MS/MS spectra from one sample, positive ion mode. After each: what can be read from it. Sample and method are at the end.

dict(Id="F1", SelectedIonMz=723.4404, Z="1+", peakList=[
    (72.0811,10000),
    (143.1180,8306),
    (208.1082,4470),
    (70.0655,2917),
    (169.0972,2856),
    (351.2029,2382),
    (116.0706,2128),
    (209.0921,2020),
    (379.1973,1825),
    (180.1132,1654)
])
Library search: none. No confident formula. Low-mass fragments fit 169.0972 C8H13N2O2+, 143.1180 C7H15N2O+, 116.0706 C5H10NO2+, 72.0811 C4H10N+, 70.0655 C4H8N+. Retention time: 158 s.

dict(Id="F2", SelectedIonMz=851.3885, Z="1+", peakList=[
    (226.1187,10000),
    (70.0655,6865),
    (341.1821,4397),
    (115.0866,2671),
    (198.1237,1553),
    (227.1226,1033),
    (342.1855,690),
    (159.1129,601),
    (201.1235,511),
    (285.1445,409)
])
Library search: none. No confident formula. Low-mass fragments fit 159.1129 C7H15N2O2+, 115.0866 C5H11N2O+, 70.0655 C4H8N+. Retention time: 78 s.

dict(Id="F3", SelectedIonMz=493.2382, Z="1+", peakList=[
    (333.1899,10000,"C15H26N4NaO3+"),
    (404.2270,6929,"C18H31N5NaO4+ (C2H3NO3 lost)"),
    (493.2388,5811,"precursor"),
    (361.1849,4263,"C16H26N4NaO4+"),
    (379.1952,2810,"C16H28N4NaO5+"),
    (169.0582,2627,"C5H10N2NaO3+"),
    (151.0479,2284,"C5H8N2NaO2+"),
    (152.0318,2175,"C5H7NNaO3+"),
    (476.2113,1843,"C20H31N5NaO7+ (NH3 lost)"),
    (405.2284,1752)
])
Ion formula probably C20H34N6NaO7+. Retention time: 25 s.

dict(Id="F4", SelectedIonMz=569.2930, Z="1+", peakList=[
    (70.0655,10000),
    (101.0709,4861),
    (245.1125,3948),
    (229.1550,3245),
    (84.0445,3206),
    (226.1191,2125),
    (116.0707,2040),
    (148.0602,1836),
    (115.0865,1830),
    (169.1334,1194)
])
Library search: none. No confident formula. Low-mass fragments fit 169.1334 C9H17N2O+, 148.0602 C5H10NO4+, 116.0707 C5H10NO2+, 115.0865 C5H11N2O+, 101.0709 C4H9N2O+, 84.0445 C4H6NO+, 70.0655 C4H8N+. Retention time: 44 s.

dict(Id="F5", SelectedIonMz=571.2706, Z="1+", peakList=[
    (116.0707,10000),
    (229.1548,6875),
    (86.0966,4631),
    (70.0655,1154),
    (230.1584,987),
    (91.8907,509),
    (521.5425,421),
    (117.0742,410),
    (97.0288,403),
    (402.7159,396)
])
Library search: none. No confident formula. Low-mass fragments fit 116.0707 C5H10NO2+, 86.0966 C5H12N+, 70.0655 C4H8N+. Retention time: 51 s.

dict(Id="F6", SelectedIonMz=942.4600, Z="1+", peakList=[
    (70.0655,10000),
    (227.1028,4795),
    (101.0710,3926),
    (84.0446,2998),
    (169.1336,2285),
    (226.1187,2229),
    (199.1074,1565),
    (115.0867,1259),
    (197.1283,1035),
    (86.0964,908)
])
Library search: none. No confident formula. Low-mass fragments fit 169.1336 C9H17N2O+, 115.0867 C5H11N2O+, 101.0710 C4H9N2O+, 86.0964 C5H12N+, 84.0446 C4H6NO+, 70.0655 C4H8N+. Retention time: 144 s.

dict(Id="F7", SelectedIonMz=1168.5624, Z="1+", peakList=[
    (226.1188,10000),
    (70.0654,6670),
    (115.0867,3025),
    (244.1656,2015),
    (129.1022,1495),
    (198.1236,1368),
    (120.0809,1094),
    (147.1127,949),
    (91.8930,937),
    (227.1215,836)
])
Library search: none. No confident formula. Low-mass fragments fit 147.1127 C6H15N2O2+, 129.1022 C6H13N2O+, 120.0809 C8H10N+, 115.0867 C5H11N2O+, 70.0654 C4H8N+. Retention time: 152 s.

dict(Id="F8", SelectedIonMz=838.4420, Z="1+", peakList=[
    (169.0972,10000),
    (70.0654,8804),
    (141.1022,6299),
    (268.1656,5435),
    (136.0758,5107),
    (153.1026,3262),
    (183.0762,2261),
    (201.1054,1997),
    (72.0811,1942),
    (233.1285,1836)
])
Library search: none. No confident formula. Low-mass fragments fit 169.0972 C8H13N2O2+, 153.1026 C8H13N2O+, 141.1022 C7H13N2O+, 136.0758 C8H10NO+, 72.0811 C4H10N+, 70.0654 C4H8N+. Retention time: 161 s.

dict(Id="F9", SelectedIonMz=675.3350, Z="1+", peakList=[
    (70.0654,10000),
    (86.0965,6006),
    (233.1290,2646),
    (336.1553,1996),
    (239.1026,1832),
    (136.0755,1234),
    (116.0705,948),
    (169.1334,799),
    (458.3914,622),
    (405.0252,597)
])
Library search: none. No confident formula. Low-mass fragments fit 169.1334 C9H17N2O+, 136.0755 C8H10NO+, 116.0705 C5H10NO2+, 86.0965 C5H12N+, 70.0654 C4H8N+. Retention time: 85 s.

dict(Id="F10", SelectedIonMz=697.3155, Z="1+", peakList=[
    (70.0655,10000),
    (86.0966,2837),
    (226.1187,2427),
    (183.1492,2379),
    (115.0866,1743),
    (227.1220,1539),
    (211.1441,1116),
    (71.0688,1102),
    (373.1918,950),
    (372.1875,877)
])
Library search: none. No confident formula. Low-mass fragments fit 115.0866 C5H11N2O+, 86.0966 C5H12N+, 70.0655 C4H8N+. Retention time: 141 s.

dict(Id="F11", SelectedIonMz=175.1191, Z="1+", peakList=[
    (70.0655,10000,"C4H8N+"),
    (175.1190,6680,"precursor"),
    (60.0561,5015),
    (116.0706,4846,"C5H10NO2+ (CH5N3 lost)"),
    (80.0498,4507,"C5H6N+ (CH9N3O2 lost)"),
    (128.9508,1759),
    (130.0977,1610,"C5H12N3O+ (CH3NO lost)"),
    (81.0337,1512),
    (141.0909,1506),
    (149.0232,1505)
])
Tentatively Arginine, NC(N)=NCCCC(N)C(=O)O (C6H14N4O2, [M+H]+). Class: Carboxylic acids and derivatives. Retention time: 42 s.
Possible structures for C6H14N4O2 [M+H]+ (probability): Arginine, NC(N)=NCCCC(N)C(=O)O 58%; other 42%

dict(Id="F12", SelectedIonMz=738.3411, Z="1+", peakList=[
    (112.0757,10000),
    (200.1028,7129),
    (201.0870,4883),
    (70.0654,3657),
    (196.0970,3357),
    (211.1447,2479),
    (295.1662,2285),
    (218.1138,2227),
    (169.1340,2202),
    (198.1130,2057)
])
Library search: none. Candidate ion formulas, none certain: C30H52N5O16+ (100% of fragment height). Low-mass fragments fit 169.1340 C9H17N2O+, 112.0757 C6H10NO+, 70.0654 C4H8N+. Retention time: 79 s.

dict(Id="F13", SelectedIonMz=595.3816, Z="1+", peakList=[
    (169.0972,10000,"C8H13N2O2+"),
    (268.1656,7397,"C13H22N3O3+"),
    (141.1022,3447,"C7H13N2O+"),
    (70.0654,3044,"C4H8N+"),
    (367.2346,1689,"C18H31N4O4+"),
    (339.2393,1401,"C17H31N4O3+"),
    (116.0707,1201,"C5H10NO2+"),
    (269.1691,1006),
    (72.0810,952,"C4H10N+"),
    (170.1006,815)
])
Ion formula probably C29H51N6O7+. Retention time: 157 s.

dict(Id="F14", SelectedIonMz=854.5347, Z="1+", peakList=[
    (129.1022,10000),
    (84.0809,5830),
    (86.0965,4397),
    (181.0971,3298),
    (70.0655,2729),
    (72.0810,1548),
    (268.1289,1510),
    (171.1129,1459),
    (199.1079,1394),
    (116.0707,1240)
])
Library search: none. No confident formula. Low-mass fragments fit 171.1129 C8H15N2O2+, 129.1022 C6H13N2O+, 116.0707 C5H10NO2+, 86.0965 C5H12N+, 84.0809 C5H10N+, 72.0810 C4H10N+, 70.0655 C4H8N+. Retention time: 141 s.

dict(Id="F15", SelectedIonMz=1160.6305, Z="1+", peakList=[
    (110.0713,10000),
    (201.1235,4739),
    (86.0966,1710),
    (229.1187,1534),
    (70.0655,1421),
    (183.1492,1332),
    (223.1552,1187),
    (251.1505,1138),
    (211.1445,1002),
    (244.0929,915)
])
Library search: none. No confident formula. Low-mass fragments fit 110.0713 C5H8N3+, 86.0966 C5H12N+, 70.0655 C4H8N+. Retention time: 189 s.

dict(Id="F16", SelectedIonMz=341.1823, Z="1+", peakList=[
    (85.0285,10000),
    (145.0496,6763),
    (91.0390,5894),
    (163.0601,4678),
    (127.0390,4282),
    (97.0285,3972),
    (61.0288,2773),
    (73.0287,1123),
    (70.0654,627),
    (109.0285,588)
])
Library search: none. Candidate ion formulas, none certain: C15H25N4O5+ (100% of fragment height). Top candidate: [M+H]+ of C15H24N4O5. If C15H25N4O5+: peaks explained: 163.0601 C6H11O5+, 145.0496 C6H9O4+, 127.0390 C6H7O3+, 109.0285 C6H5O2+, 97.0285 C5H5O2+, 91.0390 C3H7O3+, 85.0285 C4H5O2+, 73.0287 C3H5O2+, 70.0654 C4H8N+, 61.0288 C2H5O2+. Retention time: 18 s.

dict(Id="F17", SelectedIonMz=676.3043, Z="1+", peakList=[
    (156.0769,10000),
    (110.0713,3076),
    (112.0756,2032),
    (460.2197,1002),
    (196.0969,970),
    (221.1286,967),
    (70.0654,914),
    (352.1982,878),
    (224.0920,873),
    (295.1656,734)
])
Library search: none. Candidate ion formulas, none certain: C28H46N5O14+ (96% of fragment height). Low-mass fragments fit 156.0769 C6H10N3O2+, 112.0756 C6H10NO+, 110.0713 C5H8N3+, 70.0654 C4H8N+. Retention time: 55 s.

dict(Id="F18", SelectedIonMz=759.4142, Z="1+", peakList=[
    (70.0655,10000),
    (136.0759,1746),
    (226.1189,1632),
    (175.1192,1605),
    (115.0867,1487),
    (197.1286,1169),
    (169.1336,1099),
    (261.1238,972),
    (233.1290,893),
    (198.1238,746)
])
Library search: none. No confident formula. Low-mass fragments fit 169.1336 C9H17N2O+, 136.0759 C8H10NO+, 115.0867 C5H11N2O+, 70.0655 C4H8N+. Retention time: 72 s.

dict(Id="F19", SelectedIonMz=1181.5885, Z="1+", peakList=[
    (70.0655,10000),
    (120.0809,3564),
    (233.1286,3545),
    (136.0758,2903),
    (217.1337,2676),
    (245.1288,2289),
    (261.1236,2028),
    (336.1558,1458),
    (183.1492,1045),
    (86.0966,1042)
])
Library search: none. No confident formula. Low-mass fragments fit 136.0758 C8H10NO+, 120.0809 C8H10N+, 86.0966 C5H12N+, 70.0655 C4H8N+. Retention time: 186 s.

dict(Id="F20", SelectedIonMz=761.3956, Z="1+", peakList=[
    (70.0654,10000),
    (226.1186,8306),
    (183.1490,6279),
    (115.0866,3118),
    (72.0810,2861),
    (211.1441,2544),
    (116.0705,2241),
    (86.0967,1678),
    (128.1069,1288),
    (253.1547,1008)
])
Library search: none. No confident formula. Low-mass fragments fit 128.1069 C7H14NO+, 116.0705 C5H10NO2+, 115.0866 C5H11N2O+, 86.0967 C5H12N+, 72.0810 C4H10N+, 70.0654 C4H8N+. Retention time: 162 s.

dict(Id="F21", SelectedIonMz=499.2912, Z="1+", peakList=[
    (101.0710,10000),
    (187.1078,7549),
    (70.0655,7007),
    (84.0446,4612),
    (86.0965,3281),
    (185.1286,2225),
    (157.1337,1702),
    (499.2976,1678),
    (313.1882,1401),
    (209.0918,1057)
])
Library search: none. Candidate ion formulas, none certain: C23H45N2NaO6P+ (82% of fragment height). Low-mass fragments fit 157.1337 C8H17N2O+, 101.0710 C4H9N2O+, 86.0965 C5H12N+, 84.0446 C4H6NO+, 70.0655 C4H8N+. Retention time: 43 s.

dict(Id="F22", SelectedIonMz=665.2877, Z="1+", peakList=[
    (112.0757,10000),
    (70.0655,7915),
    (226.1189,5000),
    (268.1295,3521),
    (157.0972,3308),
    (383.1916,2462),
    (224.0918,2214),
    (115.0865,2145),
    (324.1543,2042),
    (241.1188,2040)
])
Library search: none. Candidate ion formulas, none certain: C21H46N8O14P+ (100% of fragment height). Low-mass fragments fit 157.0972 C7H13N2O2+, 115.0865 C5H11N2O+, 112.0757 C6H10NO+, 70.0655 C4H8N+. Retention time: 33 s.

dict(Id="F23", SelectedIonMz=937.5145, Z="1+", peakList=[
    (70.0655,10000,"C4H8N+"),
    (183.1492,3083,"C10H19N2O+"),
    (211.1438,1484,"C11H19N2O2+"),
    (86.0966,1427,"C5H12N+"),
    (159.0917,1367,"C10H11N2+"),
    (101.0709,1151,"C4H9N2O+"),
    (98.0600,1069,"C5H8NO+"),
    (226.1187,925,"C10H16N3O3+"),
    (84.0446,857,"C4H6NO+"),
    (275.1028,740,"C14H15N2O4+")
])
Ion formula probably C46H69N10O11+. Retention time: 177 s.

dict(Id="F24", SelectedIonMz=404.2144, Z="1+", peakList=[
    (87.0554,10000,"C3H7N2O+"),
    (141.0659,5723,"C6H9N2O2+"),
    (246.1449,5332,"C10H20N3O4+"),
    (229.1185,3638,"C10H17N2O4+"),
    (86.0965,3059,"C5H12N+"),
    (212.0915,2583,"C10H14NO4+"),
    (256.0931,2012,"C10H14N3O5+"),
    (200.1392,1886,"C9H18N3O2+"),
    (159.0770,1707,"C6H11N2O3+"),
    (166.0865,1669,"C9H12NO2+")
])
C16H30N5O7+; most likely C16H29N5O7 as [M+H]+. No structure assigned. Retention time: 49 s.

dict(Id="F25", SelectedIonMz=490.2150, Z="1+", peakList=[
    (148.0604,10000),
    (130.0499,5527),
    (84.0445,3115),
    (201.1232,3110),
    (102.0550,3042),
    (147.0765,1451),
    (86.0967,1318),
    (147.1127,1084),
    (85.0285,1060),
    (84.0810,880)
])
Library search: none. Candidate ion formulas, none certain: C19H32N5O10+ (94% of fragment height). Low-mass fragments fit 148.0604 C5H10NO4+, 147.1127 C6H15N2O2+, 147.0765 C5H11N2O3+, 130.0499 C5H8NO3+, 102.0550 C4H8NO2+, 86.0967 C5H12N+, 85.0285 C4H5O2+, 84.0810 C5H10N+, 84.0445 C4H6NO+. Retention time: 28 s.

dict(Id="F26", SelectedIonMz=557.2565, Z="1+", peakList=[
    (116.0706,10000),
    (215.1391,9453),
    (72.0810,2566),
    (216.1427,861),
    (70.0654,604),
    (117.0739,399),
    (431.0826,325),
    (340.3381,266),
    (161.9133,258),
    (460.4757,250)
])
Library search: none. No confident formula. Low-mass fragments fit 116.0706 C5H10NO2+, 72.0810 C4H10N+, 70.0654 C4H8N+. Retention time: 27 s.

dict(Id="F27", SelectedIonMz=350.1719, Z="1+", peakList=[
    (116.0707,10000,"C5H10NO2+"),
    (136.0758,5981,"C8H10NO+"),
    (70.0655,4119,"C4H8N+"),
    (207.1129,3428,"C11H15N2O2+"),
    (279.1342,1398,"C14H19N2O4+ (C3H5NO lost)"),
    (156.0771,785,"C6H10N3O2+"),
    (235.1084,671,"C12H15N2O3+"),
    (117.0739,568),
    (141.1023,510,"C7H13N2O+"),
    (169.0974,486,"C8H13N2O2+")
])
Likely Ala-Tyr-Pro, CC(N)C(=O)NC(Cc1ccc(O)cc1)C(=O)N1CCCC1C(=O)O or a close isomer (C17H23N3O5, [M+H]+). Class: Carboxylic acids and derivatives. Retention time: 46 s.
Possible structures for C17H23N3O5 [M+H]+ (probability): Ala-Tyr-Pro, CC(N)C(=O)NC(Cc1ccc(O)cc1)C(=O)N1CCCC1C(=O)O 71%; other 29%

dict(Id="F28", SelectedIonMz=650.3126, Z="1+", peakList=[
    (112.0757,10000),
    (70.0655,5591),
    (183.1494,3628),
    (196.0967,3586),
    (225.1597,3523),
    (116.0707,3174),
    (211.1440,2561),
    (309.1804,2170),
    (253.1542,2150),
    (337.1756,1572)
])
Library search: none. Candidate ion formulas, none certain: C28H48N3O14+ (84% of fragment height). Low-mass fragments fit 116.0707 C5H10NO2+, 112.0757 C6H10NO+, 70.0655 C4H8N+. Retention time: 153 s.

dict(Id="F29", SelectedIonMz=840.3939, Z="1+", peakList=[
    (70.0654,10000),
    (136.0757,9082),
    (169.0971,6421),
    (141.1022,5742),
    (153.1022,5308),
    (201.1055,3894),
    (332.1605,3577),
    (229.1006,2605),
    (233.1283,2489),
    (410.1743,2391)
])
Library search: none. No confident formula. Low-mass fragments fit 169.0971 C8H13N2O2+, 153.1022 C8H13N2O+, 141.1022 C7H13N2O+, 136.0757 C8H10NO+, 70.0654 C4H8N+. Retention time: 164 s.

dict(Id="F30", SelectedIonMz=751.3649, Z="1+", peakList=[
    (70.0654,10000,"C4H8N+"),
    (120.0808,6318,"C8H10N+"),
    (217.1337,4011,"C13H17N2O+"),
    (136.0758,3828,"C8H10NO+"),
    (245.1286,3362,"C14H17N2O2+"),
    (233.1286,3025,"C13H17N2O2+"),
    (116.0706,2559,"C5H10NO2+"),
    (261.1236,2067,"C14H17N2O3+"),
    (72.0811,1582,"C4H10N+"),
    (227.1028,1289,"C10H15N2O4+")
])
C38H51N6O10+; most likely C38H50N6O10 as [M+H]+. No structure assigned. Class: Carboxylic acids and derivatives. Retention time: 165 s.
Possible structures for C38H50N6O10 [M+H]+ (probability): beta-Casomorphin (1-6), CC(C)C(NC(=O)C(Cc1ccccc1)NC(=O)C1CCCN1C(=O)C(N)Cc1ccc(O)cc1)C(=O)NC(CCC(=O)O)C(=O)N1CCCC1C(=O)O 33%; other 67%

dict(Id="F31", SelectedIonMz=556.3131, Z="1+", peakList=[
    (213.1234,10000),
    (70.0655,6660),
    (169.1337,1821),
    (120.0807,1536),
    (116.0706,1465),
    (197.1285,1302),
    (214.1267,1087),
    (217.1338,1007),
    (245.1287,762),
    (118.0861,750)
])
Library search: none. No confident formula. Low-mass fragments fit 169.1337 C9H17N2O+, 120.0807 C8H10N+, 118.0861 C5H12NO2+, 116.0706 C5H10NO2+, 70.0655 C4H8N+. Retention time: 151 s.

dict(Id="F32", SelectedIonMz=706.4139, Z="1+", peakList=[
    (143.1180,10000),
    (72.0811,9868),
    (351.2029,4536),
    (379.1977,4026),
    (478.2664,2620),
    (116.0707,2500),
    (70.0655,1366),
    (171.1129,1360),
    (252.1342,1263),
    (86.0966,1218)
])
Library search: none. No confident formula. Low-mass fragments fit 171.1129 C8H15N2O2+, 143.1180 C7H15N2O+, 116.0707 C5H10NO2+, 86.0966 C5H12N+, 72.0811 C4H10N+, 70.0655 C4H8N+. Retention time: 178 s.

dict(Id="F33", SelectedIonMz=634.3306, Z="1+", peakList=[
    (110.0713,10000,"C5H8N3+"),
    (252.1092,4695,"C10H14N5O3+"),
    (70.0655,2427,"C4H8N+"),
    (141.1023,1949,"C7H13N2O+"),
    (169.0972,1724,"C8H13N2O2+"),
    (367.1730,1252,"C15H23N6O5+"),
    (214.1552,1087,"C10H20N3O2+"),
    (72.0811,1057,"C4H10N+"),
    (136.0870,1027,"C7H10N3+"),
    (156.0770,975,"C6H10N3O2+")
])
Ion formula probably C28H44N9O8+. Retention time: 21 s.

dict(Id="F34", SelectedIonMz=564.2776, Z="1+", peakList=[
    (70.0655,10000,"C4H8N+"),
    (175.1191,4285,"C6H15N4O2+"),
    (136.0758,3152,"C8H10NO+"),
    (199.1075,1532,"C9H15N2O3+"),
    (116.0707,1475,"C5H10NO2+"),
    (203.0812,1320,"C11H11N2O2+"),
    (227.1031,1235,"C10H15N2O4+"),
    (60.0561,1212),
    (112.0869,1134,"C5H10N3+"),
    (158.0925,897,"C6H12N3O2+")
])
Ion formula probably C25H38N7O8+. Retention time: 24 s.
Possible structures for C25H37N7O8 [M+H]+ (probability): NC(N)=NCCCC(NC(=O)C1CCCN1C(=O)C(CC(=O)O)NC(=O)C(N)COCc1ccccc1)C(=O)O 6%; N=C(N)NCCCC(NC(=O)C(CCC(=O)O)NC(=O)C1CCCN1C(=O)C(N)Cc1ccc(O)cc1)C(=O)O (in silico) 4%; N=C(N)NCCCC(NC(=O)C(Cc1ccc(O)cc1)NC(=O)C1CCCN1C(=O)C(N)CCC(=O)O)C(=O)O (in silico) 3%; other 87%

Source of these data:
Sample origin: Homo sapiens
MS platform: Q Exactive
Material: human milk
